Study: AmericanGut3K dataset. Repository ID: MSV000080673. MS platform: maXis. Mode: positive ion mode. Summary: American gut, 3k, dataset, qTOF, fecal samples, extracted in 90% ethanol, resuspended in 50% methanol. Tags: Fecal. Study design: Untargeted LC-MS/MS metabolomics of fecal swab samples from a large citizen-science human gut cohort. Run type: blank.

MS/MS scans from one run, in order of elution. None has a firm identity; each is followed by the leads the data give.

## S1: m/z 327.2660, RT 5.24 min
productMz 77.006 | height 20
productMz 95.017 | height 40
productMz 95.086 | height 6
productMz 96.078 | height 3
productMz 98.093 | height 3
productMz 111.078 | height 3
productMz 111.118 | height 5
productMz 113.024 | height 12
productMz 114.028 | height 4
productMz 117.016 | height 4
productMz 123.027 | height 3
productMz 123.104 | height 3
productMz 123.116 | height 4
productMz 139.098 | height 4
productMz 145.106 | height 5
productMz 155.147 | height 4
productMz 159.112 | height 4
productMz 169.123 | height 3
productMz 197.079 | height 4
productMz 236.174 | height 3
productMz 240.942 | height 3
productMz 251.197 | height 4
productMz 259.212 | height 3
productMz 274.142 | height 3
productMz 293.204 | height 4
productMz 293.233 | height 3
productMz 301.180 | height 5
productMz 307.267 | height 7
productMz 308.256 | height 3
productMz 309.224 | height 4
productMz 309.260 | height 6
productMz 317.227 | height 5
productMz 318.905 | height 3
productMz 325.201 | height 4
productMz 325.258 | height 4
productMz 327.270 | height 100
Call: Fragments with one fitting formula: 169.123 C10H17O2+, 123.116 C9H15+, 113.024 C5H5O3+, 111.118 C8H15+, 95.086 C7H11+.

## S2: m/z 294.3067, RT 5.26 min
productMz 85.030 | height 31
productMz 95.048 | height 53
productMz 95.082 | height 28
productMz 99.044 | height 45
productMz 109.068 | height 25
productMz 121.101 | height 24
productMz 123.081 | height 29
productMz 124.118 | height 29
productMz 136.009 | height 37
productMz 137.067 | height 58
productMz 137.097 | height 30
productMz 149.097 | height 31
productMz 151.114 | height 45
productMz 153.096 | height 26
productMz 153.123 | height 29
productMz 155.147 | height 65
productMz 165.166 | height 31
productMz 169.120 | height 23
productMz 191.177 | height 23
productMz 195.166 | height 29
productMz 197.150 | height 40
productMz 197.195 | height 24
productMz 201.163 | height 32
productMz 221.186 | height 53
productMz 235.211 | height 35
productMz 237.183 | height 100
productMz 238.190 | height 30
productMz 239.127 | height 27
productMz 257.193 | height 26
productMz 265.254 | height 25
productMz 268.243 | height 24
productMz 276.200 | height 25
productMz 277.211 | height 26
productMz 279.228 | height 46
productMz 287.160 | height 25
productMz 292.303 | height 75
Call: Unknown.

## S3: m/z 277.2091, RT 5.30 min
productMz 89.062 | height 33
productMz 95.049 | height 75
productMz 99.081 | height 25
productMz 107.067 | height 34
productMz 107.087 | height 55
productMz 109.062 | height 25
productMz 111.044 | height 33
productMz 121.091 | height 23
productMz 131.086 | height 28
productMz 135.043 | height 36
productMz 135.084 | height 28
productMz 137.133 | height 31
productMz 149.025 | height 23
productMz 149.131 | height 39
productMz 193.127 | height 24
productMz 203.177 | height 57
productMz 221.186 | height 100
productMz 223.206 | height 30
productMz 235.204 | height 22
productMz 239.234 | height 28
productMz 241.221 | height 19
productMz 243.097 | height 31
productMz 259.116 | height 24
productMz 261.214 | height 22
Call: No confident match or formula.
